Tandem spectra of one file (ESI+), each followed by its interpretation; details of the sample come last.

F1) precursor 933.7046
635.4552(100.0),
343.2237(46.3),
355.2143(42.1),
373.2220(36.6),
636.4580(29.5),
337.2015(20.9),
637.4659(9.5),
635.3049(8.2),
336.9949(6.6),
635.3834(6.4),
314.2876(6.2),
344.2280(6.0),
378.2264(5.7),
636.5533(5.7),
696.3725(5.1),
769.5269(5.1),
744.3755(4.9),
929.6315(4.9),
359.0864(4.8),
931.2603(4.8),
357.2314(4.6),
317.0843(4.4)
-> Best ion formula, uncertain: C54H98N2O8P+. Estimated probability 0.53. Retention 391 s.
Peak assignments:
- 636.5533 = C39H74NO5+
- 635.3834 = C34H56N2O7P+
- 378.2264 = C21H32NO5+
- 355.2143 = C18H32N2O3P+
- 337.2015 = C19H29O5+

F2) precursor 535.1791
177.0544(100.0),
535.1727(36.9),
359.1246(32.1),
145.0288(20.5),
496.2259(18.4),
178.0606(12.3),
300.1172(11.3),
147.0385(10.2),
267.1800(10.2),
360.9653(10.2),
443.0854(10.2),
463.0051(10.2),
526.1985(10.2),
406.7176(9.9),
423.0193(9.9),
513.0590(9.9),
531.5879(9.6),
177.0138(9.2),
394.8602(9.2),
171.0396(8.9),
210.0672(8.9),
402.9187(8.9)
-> By mass alone: 171.0396 C6H7N2O4+. Retention 193 s.

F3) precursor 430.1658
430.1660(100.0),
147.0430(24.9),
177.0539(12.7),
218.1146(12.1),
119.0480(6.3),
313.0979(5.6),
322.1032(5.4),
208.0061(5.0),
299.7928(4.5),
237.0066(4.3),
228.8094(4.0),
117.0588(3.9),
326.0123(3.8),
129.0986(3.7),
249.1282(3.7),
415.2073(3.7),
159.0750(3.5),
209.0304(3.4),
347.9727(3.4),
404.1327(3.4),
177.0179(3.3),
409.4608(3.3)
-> Unassigned. Retention 206 s.

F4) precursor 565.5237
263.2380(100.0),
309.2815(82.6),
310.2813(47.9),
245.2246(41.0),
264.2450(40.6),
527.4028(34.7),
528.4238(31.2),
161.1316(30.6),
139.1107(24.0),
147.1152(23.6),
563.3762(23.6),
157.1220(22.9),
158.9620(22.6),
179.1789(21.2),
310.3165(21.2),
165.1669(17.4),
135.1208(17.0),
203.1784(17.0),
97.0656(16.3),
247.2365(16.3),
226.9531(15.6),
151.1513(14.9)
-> By mass alone: 161.1316 C12H17+, 97.0656 C6H9O+. Retention 569 s.

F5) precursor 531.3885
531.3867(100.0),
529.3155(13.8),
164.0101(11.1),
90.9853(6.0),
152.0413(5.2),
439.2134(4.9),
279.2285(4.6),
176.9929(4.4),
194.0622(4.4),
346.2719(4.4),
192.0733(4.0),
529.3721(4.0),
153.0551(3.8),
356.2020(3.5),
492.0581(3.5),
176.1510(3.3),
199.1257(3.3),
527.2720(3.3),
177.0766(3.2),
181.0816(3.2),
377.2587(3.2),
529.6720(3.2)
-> By mass alone: 153.0551 C8H9O3+. Retention 404 s.

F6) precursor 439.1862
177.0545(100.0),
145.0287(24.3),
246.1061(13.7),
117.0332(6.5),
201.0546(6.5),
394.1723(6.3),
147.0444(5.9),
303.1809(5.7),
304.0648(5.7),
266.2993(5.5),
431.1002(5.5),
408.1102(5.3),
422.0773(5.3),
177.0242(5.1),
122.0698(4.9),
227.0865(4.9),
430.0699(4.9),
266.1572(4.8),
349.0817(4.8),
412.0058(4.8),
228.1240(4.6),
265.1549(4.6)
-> Best ion formula, uncertain: C24H27N2O6+. Estimated probability 0.55. Retention 215 s.
Peak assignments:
- 265.1549 = C14H21N2O3+
- 228.1240 = C11H18NO4+
- 227.0865 = C18H11+
- 201.0546 = C12H9O3+
- 177.0545 = C10H9O3+
- 147.0444 = C9H7O2+
- 145.0287 = C9H5O2+
- 117.0332 = C8H5O+

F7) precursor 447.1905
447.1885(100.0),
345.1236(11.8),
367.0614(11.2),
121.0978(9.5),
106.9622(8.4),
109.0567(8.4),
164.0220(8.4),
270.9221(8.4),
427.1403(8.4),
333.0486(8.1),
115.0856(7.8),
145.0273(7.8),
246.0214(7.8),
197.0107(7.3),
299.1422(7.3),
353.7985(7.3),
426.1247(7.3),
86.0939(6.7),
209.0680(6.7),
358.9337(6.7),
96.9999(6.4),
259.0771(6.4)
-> The ion is C24H28N2NaO5+. Another ion of the same compound would help confirm this. Retention 216 s.

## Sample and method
Source: Homo sapiens
MS platform: impact
Preparation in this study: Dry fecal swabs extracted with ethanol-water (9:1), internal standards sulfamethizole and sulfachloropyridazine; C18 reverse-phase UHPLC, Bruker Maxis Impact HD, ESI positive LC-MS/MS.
Clinical group: healthy
Method: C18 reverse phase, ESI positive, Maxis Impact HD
Extract: ethanol-water (9:1)
Material: feces
Time: day 18
Study: Malawi Legume Study
Tags: Stool, metabolomics
